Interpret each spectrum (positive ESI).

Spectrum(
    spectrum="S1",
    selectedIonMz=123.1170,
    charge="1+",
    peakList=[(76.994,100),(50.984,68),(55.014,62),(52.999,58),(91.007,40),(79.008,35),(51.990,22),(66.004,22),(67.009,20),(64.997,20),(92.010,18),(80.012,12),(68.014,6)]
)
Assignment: Ion formula probably C9H15+. A better scan would help confirm this. Some main peaks are unassigned, so the spectrum may be mixed. tR 124 s.

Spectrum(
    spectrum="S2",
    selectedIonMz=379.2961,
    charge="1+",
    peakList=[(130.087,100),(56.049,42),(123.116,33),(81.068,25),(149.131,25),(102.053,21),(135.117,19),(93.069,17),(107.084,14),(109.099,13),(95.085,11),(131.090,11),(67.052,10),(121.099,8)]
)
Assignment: Ion formula probably C22H39N2O3+. Confidence 0.56. tR 176 s.
Assigned peaks: 56.049 C3H6N+; 93.069 C7H9+; 95.085 C7H11+; 107.084 C8H11+; 123.116 C9H15+; 130.087 C6H12NO2+; 135.117 C10H15+; 149.131 C11H17+

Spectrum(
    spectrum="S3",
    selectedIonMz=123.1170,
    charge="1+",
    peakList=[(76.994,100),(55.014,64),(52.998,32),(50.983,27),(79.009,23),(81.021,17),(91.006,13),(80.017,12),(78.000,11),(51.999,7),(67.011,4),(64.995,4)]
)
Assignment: Ion formula probably C9H15+. A better scan would help confirm this. Some main peaks are unassigned, so the spectrum may be mixed. tR 124 s.

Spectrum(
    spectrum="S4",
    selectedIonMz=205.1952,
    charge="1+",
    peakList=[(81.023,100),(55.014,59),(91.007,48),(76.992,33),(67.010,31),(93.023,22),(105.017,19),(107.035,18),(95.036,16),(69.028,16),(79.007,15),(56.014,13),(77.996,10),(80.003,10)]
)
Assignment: No confident formula. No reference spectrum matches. tR 141 s.

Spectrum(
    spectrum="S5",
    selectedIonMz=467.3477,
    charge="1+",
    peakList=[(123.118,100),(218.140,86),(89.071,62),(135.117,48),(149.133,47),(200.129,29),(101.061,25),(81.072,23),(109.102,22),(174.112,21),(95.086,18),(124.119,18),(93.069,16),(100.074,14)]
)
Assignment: Ion formula probably C31H47O3+. The call may need more than this one scan. Some main peaks are unassigned, so the spectrum may be mixed. tR 156 s.

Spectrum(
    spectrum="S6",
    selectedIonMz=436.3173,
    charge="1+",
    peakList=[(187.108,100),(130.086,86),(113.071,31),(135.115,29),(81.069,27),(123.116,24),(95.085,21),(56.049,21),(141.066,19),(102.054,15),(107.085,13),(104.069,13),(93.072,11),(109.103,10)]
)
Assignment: Small ions: 107.085 C8H11+, 104.069 C4H10NO2+, 102.054 C4H8NO2+, 56.049 C3H6N+. Ranked ion formulas (unconfirmed): C24H42N3O4+ (score 0.09, explains 86%). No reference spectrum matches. tR 159 s.

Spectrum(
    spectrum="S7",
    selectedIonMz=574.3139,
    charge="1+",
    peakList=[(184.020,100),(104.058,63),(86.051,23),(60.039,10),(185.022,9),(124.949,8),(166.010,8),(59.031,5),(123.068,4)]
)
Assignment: The ion is C28H49NO9P+. A better scan would help confirm this. tR 149 s.

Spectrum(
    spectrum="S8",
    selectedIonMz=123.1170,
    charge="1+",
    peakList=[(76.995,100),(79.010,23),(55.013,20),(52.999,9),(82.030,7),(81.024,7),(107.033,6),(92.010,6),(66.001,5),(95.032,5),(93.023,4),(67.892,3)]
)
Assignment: Ion formula probably C9H15+. A better scan would help confirm this. Some main peaks are unassigned, so the spectrum may be mixed. tR 125 s.

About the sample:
Study organism: Marine sponges, algae and tunicates
Study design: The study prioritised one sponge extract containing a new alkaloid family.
Extract: n-BuOH partition of EtOH extract
Material: marine sponge n-BuOH extract
Method: UPLC-QTOF MS/MS, Agilent 6545
Title: Marine Specimens Lab
MassIVE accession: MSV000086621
